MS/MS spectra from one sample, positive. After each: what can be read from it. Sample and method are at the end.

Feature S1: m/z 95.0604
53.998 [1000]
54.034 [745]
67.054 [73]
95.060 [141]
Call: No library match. Formula: undetermined. Low-mass fragments fit 67.054 C5H7+, 54.034 C3H4N+. Eluted at 4.0 min.

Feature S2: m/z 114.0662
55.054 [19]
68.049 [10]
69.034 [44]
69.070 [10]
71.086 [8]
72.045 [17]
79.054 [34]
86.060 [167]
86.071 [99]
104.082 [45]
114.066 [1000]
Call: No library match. Formula: undetermined. Low-mass fragments fit 86.071 C3H8N3+, 86.060 C4H8NO+, 72.045 C3H6NO+, 69.070 C5H9+, 69.034 C4H5O+, 68.049 C4H6N+, 55.054 C4H7+. Eluted at 4.2 min.

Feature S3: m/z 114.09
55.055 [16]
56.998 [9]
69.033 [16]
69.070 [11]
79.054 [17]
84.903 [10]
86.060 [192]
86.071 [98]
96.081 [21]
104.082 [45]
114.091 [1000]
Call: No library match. Formula: undetermined. Low-mass fragments fit 96.081 C6H10N+, 86.071 C3H8N3+, 86.060 C4H8NO+, 69.070 C5H9+, 69.033 C4H5O+, 55.055 C4H7+. Eluted at 4.0 min.

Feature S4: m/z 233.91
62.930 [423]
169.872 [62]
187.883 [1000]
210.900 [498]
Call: Likely inorganic or metal-containing ion. Eluted at 4.2 min.

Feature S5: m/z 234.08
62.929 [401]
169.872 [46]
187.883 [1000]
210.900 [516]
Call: Likely inorganic or metal-containing ion. Eluted at 4.1 min.

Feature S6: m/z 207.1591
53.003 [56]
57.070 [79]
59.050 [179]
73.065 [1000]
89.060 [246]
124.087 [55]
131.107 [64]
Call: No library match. Formula: undetermined. Low-mass fragments fit 124.087 C6H10N3+, 89.060 C4H9O2+, 73.065 C4H9O+, 59.050 C3H7O+, 57.070 C4H9+. Eluted at 4.0 min.

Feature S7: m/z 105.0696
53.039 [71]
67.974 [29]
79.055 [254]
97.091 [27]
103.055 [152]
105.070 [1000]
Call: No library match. Formula: undetermined. Low-mass fragments fit 103.055 C8H7+, 79.055 C6H7+, 53.039 C4H5+. Eluted at 3.9 min.

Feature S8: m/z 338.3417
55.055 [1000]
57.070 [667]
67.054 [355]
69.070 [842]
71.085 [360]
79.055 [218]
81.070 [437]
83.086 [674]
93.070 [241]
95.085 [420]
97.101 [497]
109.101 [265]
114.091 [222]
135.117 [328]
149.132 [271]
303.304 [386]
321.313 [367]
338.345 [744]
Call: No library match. Formula: undetermined. Low-mass fragments fit 135.117 C10H15+, 114.091 C6H12NO+, 109.101 C8H13+, 97.101 C7H13+, 95.085 C7H11+, 93.070 C7H9+, 83.086 C6H11+, 81.070 C6H9+, 79.055 C6H7+, 71.085 C5H11+, 69.070 C5H9+, 67.054 C5H7+, 57.070 C4H9+. Eluted at 4.0 min.

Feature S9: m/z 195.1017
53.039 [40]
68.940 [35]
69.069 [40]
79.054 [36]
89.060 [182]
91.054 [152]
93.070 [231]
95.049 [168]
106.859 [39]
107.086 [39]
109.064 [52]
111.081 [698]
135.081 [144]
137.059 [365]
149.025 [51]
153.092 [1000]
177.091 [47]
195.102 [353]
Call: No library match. Formula: undetermined. Low-mass fragments fit 111.081 C7H11O+, 109.064 C7H9O+, 93.070 C7H9+, 91.054 C7H7+, 89.060 C4H9O2+. Eluted at 3.9 min.

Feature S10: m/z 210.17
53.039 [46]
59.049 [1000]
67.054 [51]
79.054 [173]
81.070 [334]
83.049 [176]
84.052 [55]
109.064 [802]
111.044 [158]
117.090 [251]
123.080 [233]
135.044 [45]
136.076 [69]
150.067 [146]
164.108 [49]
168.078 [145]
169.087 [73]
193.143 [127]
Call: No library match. Formula: undetermined. Eluted at 3.9 min.

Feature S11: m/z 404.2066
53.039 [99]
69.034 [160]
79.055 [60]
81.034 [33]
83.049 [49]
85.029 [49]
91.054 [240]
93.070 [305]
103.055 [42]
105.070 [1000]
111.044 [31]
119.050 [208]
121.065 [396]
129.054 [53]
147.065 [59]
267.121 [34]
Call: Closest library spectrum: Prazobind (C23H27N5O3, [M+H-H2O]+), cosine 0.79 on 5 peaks; too weak to name it. Formula: undetermined. Low-mass fragments fit 129.054 C6H9O3+, 121.065 C8H9O+, 105.070 C8H9+, 93.070 C7H9+, 91.054 C7H7+, 79.055 C6H7+, 69.034 C4H5O+, 53.039 C4H5+. Eluted at 4.0 min.

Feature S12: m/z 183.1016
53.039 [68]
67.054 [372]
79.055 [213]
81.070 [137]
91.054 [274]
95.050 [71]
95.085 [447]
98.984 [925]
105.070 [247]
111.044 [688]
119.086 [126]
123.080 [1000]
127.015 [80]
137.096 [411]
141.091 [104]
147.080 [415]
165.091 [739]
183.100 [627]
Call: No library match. Formula: undetermined. Low-mass fragments fit 141.091 C8H13O2+, 137.096 C9H13O+, 123.080 C8H11O+, 119.086 C9H11+, 111.044 C6H7O2+, 105.070 C8H9+, 95.085 C7H11+, 95.050 C6H7O+, 91.054 C7H7+, 81.070 C6H9+, 79.055 C6H7+, 67.054 C5H7+, 53.039 C4H5+. Eluted at 4.1 min.

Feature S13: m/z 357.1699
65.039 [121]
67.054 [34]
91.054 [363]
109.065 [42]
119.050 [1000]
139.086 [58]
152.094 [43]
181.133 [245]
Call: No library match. Formula: undetermined. Low-mass fragments fit 139.086 C7H11N2O+, 91.054 C7H7+, 65.039 C5H5+. Eluted at 4.1 min.

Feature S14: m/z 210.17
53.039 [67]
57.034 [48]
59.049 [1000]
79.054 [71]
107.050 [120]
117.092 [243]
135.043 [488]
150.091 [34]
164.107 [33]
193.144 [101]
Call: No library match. Formula: undetermined. Eluted at 4.2 min.

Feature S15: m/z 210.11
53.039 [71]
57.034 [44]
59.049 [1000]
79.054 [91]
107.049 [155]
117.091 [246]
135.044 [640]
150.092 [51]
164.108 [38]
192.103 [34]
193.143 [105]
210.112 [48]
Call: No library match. Formula: undetermined. Low-mass fragments fit 117.091 C6H13O2+, 59.049 C3H7O+, 53.039 C4H5+. Eluted at 4.2 min.

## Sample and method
Sample origin: Homo sapiens
Instrument: Q Exactive
Preparation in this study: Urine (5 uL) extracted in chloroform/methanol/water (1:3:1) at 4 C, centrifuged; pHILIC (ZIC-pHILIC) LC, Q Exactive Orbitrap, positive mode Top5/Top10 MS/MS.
Method: pHILIC, Q Exactive, positive mode MS/MS
Clinical group: resistant hypertension patients
Material: urine
Extract: chloroform/methanol/water (1:3:1)
Smoking: Smoker
Dataset: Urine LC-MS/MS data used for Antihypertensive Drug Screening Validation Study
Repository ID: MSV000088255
